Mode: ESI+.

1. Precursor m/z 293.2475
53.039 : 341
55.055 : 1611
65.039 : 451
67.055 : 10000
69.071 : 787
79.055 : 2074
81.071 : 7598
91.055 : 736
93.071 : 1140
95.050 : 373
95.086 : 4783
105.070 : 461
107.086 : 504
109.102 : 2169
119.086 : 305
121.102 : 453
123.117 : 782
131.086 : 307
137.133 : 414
A weak lead: FA 18:3 methyl ester, C19H32O2, [M+H]+. (p = 0.83). Elutes at 697 s. Energy setting: 60.
Peak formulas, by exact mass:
  m/z 137.133 C10H17+ (loss of C9H16O2)
  m/z 123.117 C9H15+ (loss of C10H18O2)
  m/z 121.102 C9H13+ (loss of C10H20O2)
  m/z 109.102 C8H13+ (loss of C11H20O2)
  m/z 107.086 C8H11+ (loss of C11H22O2)
  m/z 105.070 C8H9+ (loss of C11H24O2)
  m/z 95.086 C7H11+ (loss of C12H22O2)
  m/z 93.071 C7H9+
  m/z 91.055 C7H7+
  m/z 81.071 C6H9+
  m/z 79.055 C6H7+
  m/z 69.071 C5H9+
  m/z 67.055 C5H7+
  m/z 65.039 C5H5+
  m/z 55.055 C4H7+

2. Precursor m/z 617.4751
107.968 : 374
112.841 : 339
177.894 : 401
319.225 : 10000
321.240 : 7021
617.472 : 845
Tentative formulas, best first: C34H69N2O3S2+ (76% of fragment height); C33H65N2O8+ (76% of fragment height). If right, neutral C34H68N2O3S2, [M+H]+. Under C34H69N2O3S2+: fragment formulas: 321.240 C16H37N2S2+, 319.225 C16H35N2S2+. Elutes at 699 s. Energy setting: 60.

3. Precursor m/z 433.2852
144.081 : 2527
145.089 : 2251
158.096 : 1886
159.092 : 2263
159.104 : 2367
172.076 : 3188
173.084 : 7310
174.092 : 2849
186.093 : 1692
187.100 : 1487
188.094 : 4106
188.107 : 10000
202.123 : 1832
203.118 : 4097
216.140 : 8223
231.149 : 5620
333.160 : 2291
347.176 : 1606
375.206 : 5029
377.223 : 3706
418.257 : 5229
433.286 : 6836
Likely CCOc1ccc2c(c1)C(C)=CC(C)(C)N2c1cc(OCC)cc2c1NC(C)(C)C=C2C (C28H36N2O2, [M+H]+). (p = 0.73). Elutes at 708 s. Energy setting: 60.
Chance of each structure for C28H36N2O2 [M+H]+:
  CCOc1ccc2c(c1)C(C)=CC(C)(C)N2c1cc(OCC)cc2c1NC(C)(C)C=C2C (0.73)
  not listed (0.27)
Peak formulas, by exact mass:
  m/z 433.286 precursor
  m/z 347.176 C22H23N2O2+ (loss of C6H14)
  m/z 231.149 C14H19N2O+
  m/z 216.140 C14H18NO+
  m/z 202.123 C13H16NO+
  m/z 188.107 C12H14NO+
  m/z 187.100 C12H13NO+•
  m/z 186.093 C12H12NO+
  m/z 174.092 C11H12NO+
  m/z 173.084 C11H11NO+•
  m/z 172.076 C11H10NO+
  m/z 159.104 C11H13N+•
  m/z 159.092 C10H11N2+
  m/z 158.096 C11H12N+
  m/z 145.089 C10H11N+•
  m/z 144.081 C10H10N+

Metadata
Species: Rattus norvegicus
Acquired on: Thermo Q Exactive Orbitrap
This injection: treatment: normal saline (control); health: healthy control; material: feces; sample source: normal saline; duration: 2 weeks; concentration: 0.90%
Project: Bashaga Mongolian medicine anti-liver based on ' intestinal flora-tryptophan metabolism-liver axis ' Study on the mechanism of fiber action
